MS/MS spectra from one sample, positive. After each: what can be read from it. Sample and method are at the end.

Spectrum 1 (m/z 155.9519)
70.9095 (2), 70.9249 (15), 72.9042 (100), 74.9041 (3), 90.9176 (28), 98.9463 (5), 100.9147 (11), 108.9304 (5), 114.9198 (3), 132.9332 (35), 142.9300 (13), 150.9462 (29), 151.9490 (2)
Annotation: Likely inorganic or metal-containing ion. Elutes at 9.5 min.

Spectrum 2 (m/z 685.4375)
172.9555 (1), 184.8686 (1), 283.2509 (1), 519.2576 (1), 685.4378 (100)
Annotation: Best ion formula, uncertain: C37H67O7P2+. A better scan would help confirm this. Elutes at 7.3 min.

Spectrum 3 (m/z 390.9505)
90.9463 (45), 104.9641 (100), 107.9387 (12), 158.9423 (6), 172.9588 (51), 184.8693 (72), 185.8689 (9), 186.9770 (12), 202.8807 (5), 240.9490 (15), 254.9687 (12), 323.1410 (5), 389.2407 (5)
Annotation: Likely inorganic or metal-containing ion. Elutes at 9.3 min.

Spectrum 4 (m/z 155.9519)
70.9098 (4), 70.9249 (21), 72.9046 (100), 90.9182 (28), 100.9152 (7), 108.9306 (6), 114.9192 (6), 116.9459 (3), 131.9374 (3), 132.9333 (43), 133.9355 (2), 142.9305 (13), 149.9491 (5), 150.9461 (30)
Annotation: Likely inorganic or metal-containing ion. Elutes at 9.5 min.

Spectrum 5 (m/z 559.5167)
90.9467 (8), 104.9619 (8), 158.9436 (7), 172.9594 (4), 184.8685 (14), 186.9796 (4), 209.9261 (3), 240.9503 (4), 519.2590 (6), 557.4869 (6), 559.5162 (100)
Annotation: Likely inorganic or metal-containing ion. Elutes at 7.5 min.

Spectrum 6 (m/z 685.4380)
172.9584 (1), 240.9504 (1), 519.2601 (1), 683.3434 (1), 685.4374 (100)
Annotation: Ion formula C42H63NaO4P+; adduct and structure open. This ion alone may not settle the call. Elutes at 7.9 min.

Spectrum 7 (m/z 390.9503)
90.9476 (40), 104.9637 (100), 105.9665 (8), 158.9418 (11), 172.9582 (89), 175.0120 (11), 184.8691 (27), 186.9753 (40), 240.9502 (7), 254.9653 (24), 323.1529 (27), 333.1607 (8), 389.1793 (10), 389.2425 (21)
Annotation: Likely inorganic or metal-containing ion. Elutes at 9.2 min.

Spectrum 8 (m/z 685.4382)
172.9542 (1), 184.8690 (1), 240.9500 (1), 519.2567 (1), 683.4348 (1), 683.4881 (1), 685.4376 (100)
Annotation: Ion formula C42H63NaO4P+; adduct and structure open. This ion alone may not settle the call. Elutes at 7.3 min.

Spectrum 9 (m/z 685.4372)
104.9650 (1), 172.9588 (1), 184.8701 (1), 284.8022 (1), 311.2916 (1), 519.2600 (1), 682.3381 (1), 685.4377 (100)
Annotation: Best ion formula, uncertain: C37H67O7P2+. A better scan would help confirm this. Elutes at 7.2 min.

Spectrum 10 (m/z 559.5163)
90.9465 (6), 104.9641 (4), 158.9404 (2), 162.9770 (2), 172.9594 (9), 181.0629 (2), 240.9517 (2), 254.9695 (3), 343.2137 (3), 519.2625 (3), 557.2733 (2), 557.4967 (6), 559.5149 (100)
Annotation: Likely inorganic or metal-containing ion. Elutes at 8.1 min.

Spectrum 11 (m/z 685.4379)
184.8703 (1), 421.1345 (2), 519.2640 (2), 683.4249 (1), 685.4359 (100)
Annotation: Best ion formula, uncertain: C42H63NaO4P+. This ion alone may not settle the call. Elutes at 6.8 min.

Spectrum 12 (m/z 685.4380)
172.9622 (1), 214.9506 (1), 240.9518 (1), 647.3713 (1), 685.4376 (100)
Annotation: Ion formula C42H63NaO4P+; adduct and structure open. This ion alone may not settle the call. Elutes at 7.9 min.

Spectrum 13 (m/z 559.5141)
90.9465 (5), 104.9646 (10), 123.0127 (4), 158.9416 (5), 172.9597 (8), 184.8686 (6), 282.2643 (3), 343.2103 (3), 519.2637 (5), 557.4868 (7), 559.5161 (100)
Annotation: Likely inorganic or metal-containing ion. Elutes at 7.4 min.

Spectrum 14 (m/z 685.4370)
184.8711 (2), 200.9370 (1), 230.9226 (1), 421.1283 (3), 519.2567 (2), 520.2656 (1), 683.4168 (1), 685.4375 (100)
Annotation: Ion formula C42H63NaO4P+; adduct and structure open. This ion alone may not settle the call. Elutes at 6.8 min.

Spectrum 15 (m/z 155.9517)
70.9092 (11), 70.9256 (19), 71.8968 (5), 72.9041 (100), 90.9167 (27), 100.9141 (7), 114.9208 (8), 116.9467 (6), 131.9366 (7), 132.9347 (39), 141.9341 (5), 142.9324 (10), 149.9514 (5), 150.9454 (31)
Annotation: Likely inorganic or metal-containing ion. Elutes at 9.5 min.

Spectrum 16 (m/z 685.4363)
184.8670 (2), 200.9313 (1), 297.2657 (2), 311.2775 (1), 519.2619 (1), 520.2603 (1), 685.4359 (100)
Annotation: Ion formula C42H63NaO4P+; adduct and structure open. This ion alone may not settle the call. Elutes at 6.8 min.

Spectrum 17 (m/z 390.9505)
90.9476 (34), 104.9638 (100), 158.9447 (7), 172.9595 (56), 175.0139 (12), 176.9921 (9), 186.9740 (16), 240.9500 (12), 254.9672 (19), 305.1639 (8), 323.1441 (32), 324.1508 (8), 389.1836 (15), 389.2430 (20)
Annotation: Likely inorganic or metal-containing ion. Elutes at 9.0 min.

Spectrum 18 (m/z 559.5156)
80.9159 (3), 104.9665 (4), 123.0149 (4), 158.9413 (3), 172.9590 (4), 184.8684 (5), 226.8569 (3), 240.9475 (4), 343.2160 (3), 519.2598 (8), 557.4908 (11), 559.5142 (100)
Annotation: Likely inorganic or metal-containing ion. A better scan would help confirm this. Elutes at 7.5 min.

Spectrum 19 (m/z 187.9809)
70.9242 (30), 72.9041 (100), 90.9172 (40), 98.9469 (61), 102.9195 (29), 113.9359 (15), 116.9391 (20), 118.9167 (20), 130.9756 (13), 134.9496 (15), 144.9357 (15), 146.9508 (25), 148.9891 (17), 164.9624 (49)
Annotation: Likely inorganic or metal-containing ion. Elutes at 9.6 min.

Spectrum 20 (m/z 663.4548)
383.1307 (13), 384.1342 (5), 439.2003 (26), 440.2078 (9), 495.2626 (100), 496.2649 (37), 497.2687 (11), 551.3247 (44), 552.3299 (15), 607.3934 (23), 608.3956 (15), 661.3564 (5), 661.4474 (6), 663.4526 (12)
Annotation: Ion formula C42H64O4P+; adduct and structure open. A better scan would help confirm this. Elutes at 8.5 min.

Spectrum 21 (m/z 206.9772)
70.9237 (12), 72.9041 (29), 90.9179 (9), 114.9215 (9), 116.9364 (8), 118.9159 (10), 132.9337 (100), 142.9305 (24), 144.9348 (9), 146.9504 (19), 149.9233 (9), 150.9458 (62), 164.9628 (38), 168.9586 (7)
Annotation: Likely inorganic or metal-containing ion. Elutes at 9.5 min.

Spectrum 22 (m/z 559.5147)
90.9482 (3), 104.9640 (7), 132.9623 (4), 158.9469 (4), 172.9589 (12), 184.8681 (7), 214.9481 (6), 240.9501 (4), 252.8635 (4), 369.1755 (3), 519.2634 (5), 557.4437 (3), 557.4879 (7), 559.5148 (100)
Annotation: Likely inorganic or metal-containing ion. Elutes at 7.5 min.

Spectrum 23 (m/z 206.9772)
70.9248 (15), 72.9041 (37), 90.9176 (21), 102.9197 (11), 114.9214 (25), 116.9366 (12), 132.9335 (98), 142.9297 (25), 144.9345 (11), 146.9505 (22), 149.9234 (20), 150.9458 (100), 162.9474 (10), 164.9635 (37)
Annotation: Likely inorganic or metal-containing ion. Elutes at 9.5 min.

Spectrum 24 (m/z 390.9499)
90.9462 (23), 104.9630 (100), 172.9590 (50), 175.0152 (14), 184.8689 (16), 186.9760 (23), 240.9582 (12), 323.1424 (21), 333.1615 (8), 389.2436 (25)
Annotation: Likely inorganic or metal-containing ion. Elutes at 9.1 min.

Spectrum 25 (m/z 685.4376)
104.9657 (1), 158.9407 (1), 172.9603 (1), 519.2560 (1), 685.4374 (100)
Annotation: Ion formula C42H63NaO4P+; adduct and structure open. This ion alone may not settle the call. Elutes at 7.9 min.

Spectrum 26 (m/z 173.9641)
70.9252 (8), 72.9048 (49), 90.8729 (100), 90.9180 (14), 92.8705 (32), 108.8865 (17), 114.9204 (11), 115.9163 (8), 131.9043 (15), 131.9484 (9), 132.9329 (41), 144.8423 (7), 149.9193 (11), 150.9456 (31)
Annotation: Likely inorganic or metal-containing ion. Elutes at 9.5 min.

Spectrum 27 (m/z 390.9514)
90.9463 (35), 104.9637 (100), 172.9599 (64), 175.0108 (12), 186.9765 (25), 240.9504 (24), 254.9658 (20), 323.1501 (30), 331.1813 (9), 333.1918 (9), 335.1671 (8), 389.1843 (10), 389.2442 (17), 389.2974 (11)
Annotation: Likely inorganic or metal-containing ion. Elutes at 9.0 min.

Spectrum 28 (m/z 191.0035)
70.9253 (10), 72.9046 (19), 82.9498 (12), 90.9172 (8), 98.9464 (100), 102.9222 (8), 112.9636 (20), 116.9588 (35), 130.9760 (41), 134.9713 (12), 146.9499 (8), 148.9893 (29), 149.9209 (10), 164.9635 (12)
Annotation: Likely inorganic or metal-containing ion. Elutes at 9.6 min.

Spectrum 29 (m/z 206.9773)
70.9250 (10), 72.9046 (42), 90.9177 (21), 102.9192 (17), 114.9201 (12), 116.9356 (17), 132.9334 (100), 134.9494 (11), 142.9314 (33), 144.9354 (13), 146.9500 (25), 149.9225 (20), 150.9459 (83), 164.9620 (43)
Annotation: Likely inorganic or metal-containing ion. Elutes at 9.5 min.

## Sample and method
Species named by the depositors: Skin microbe isolates
Acquired on: impact HD
Study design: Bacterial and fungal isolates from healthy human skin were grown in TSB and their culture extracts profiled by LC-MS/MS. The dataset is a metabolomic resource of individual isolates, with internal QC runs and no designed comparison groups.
Sample: extract: SPE HLB, 100% MeOH elution; medium: TSB; material: culture extract of skin isolate; setting: human skin isolate
Project: Human Skin Microbiome Isolates
Tags: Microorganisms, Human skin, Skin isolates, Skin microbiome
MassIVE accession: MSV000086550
